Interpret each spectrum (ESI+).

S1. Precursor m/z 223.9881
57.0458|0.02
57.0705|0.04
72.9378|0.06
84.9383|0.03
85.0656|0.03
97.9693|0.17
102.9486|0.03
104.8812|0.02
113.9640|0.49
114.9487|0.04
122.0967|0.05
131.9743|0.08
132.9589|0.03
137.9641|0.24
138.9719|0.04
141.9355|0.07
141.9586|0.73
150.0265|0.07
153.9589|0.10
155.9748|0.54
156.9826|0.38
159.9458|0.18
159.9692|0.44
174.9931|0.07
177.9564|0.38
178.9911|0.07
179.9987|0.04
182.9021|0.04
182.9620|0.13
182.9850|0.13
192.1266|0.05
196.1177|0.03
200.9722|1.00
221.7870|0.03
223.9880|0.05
Reads as inorganic or metal-containing ion. Retention time: 12.2 min.

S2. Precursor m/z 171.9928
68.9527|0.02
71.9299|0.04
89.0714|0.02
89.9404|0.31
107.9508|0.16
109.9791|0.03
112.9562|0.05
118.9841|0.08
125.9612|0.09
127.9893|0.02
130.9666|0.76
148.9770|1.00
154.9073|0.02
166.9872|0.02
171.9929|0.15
Reads as inorganic or metal-containing ion. Retention time: 12.1 min.

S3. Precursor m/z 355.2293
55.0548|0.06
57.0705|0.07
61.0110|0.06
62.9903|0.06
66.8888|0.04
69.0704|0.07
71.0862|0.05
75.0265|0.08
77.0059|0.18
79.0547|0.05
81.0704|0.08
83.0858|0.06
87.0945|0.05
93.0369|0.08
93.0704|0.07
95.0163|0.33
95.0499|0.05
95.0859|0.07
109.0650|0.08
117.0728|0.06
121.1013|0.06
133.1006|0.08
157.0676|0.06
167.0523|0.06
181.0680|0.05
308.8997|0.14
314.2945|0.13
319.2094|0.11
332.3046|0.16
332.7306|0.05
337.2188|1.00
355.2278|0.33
Tentative composition C20H35O3S+. This scan alone may not settle the call. Retention time: 12.1 min.

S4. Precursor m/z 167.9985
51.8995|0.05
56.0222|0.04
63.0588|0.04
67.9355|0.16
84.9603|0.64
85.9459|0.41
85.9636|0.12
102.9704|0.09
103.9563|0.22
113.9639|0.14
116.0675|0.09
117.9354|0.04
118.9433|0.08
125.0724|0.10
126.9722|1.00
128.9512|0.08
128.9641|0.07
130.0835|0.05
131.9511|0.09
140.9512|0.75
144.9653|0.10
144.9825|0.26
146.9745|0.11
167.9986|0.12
Reads as inorganic or metal-containing ion. Retention time: 12.2 min.

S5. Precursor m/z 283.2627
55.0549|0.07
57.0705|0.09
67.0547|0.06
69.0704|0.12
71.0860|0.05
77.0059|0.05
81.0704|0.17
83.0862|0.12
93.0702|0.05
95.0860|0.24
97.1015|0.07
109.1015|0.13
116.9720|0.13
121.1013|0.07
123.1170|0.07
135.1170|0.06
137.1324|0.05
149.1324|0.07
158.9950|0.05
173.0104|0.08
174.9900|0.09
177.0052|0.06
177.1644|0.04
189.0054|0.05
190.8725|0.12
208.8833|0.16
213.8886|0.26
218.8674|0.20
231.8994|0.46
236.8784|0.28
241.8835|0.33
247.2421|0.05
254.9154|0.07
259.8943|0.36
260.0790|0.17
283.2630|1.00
Tentative composition C18H35O2+. Much of the strong signal is not assigned to this ion. Retention time: 12.1 min.

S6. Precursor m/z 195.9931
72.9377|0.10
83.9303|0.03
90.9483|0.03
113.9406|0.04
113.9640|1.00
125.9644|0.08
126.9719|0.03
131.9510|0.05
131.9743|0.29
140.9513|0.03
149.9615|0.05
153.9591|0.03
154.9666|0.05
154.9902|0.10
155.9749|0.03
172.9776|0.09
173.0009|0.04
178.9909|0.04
Reads as inorganic or metal-containing ion. Retention time: 12.1 min.

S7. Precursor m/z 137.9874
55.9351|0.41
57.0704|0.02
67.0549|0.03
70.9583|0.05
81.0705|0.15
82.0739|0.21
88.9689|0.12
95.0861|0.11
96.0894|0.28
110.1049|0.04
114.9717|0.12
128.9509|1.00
Reads as inorganic or metal-containing ion. Retention time: 12.0 min.

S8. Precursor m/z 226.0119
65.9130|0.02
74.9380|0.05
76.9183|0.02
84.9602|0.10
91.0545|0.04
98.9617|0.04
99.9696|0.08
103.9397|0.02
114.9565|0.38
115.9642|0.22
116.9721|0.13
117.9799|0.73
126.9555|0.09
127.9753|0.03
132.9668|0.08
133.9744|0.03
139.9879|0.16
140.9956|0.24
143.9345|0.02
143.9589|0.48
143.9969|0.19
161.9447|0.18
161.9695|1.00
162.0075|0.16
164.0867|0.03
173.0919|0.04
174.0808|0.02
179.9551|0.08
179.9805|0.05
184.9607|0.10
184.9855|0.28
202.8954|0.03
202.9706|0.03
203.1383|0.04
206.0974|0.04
Reads as inorganic or metal-containing ion. Retention time: 12.1 min.

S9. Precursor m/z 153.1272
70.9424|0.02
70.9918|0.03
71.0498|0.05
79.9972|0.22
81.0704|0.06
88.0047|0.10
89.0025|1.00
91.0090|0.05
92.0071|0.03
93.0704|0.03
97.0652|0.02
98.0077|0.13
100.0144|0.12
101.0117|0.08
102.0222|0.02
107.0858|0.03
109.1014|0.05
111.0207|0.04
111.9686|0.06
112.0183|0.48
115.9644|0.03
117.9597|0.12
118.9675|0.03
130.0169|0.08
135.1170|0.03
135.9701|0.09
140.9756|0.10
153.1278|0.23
C10H17O+; most likely C10H16O as [M+H]+. No structure assigned. Much of the strong signal is not assigned to this ion. Retention time: 12.1 min.

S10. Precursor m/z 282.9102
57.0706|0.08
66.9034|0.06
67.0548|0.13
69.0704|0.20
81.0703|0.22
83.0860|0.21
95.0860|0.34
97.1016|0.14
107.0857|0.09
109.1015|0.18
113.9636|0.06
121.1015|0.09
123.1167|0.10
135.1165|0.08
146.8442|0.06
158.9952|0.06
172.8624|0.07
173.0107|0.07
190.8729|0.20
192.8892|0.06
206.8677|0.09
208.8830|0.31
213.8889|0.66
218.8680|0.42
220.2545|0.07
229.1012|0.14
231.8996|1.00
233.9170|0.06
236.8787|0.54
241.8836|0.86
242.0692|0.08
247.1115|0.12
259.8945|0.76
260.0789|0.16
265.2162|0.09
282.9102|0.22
Reads as inorganic or metal-containing ion. Retention time: 12.2 min.

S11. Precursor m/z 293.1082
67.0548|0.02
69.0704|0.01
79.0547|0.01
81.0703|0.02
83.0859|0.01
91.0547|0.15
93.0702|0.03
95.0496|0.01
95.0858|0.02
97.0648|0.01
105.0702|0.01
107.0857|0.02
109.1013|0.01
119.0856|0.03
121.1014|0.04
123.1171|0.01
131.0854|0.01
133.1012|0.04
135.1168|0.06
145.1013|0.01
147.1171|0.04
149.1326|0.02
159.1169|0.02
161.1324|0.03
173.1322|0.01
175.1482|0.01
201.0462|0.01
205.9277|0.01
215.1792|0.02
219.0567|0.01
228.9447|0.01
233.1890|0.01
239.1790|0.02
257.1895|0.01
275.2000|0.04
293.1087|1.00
Tentative composition C19H18OP+. Retention time: 12.1 min.

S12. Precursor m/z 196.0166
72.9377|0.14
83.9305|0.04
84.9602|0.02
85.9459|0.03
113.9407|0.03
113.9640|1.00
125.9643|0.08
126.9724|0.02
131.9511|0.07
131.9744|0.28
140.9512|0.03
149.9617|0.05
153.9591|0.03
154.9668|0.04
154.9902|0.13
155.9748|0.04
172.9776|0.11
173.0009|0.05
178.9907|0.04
Reads as inorganic or metal-containing ion. Retention time: 12.1 min.

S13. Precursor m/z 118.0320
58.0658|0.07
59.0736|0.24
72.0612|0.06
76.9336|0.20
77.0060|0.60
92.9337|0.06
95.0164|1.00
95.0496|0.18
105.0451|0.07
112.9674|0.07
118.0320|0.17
Low-mass fragments fit 58.0658 C3H8N+. No confident formula. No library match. Retention time: 12.1 min.

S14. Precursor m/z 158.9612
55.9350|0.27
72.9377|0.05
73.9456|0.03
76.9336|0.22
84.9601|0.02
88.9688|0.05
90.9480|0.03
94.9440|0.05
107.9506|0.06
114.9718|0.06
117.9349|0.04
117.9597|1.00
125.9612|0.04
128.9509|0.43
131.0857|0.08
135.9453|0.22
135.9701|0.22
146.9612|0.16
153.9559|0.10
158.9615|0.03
Reads as inorganic or metal-containing ion. Retention time: 12.1 min.

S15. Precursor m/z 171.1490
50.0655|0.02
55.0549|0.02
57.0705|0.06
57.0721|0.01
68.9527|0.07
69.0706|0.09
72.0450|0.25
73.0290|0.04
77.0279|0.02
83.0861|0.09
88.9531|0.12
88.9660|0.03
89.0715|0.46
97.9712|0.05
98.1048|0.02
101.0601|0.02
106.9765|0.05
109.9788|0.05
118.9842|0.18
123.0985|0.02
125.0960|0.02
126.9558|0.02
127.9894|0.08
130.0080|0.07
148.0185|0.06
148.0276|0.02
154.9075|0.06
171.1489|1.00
Likely 3-Cyclohexyl-1,1-dimethylurea, CN(C)C(=O)NC1CCCCC1 (C9H18N2O, [M+H]+). Retention time: 12.1 min.
Fragment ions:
57.0705 = C4H9+ (loss of C5H10N2O)
69.0706 = C5H9+ (loss of C4H10N2O)
72.0450 = C3H6NO+ (loss of C6H13N)
83.0861 = C6H11+ from *C1CCCCC1
89.0715 = C3H9N2O+ (loss of C6H10)
125.0960 = C8H13O+ (loss of CH6N2)
171.1489 = precursor
Structure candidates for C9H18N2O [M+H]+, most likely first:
3-Cyclohexyl-1,1-dimethylurea, CN(C)C(=O)NC1CCCCC1 0.71
none of these 0.29

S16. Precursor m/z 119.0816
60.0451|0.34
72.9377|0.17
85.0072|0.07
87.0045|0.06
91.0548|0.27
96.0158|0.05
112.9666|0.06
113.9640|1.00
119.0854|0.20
Tentative composition C4H11N2O2+. Much of the strong signal is not assigned to this ion. Retention time: 12.1 min.

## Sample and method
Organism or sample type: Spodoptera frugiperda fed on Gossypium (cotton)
Instrument: Q Exactive
Preparation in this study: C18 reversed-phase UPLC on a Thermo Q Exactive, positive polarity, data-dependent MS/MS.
This injection: method: C18 reversed phase UPLC, positive mode, Q Exactive; material: larval faeces
Project: Massive Cotton pos gutcontent faeces
MassIVE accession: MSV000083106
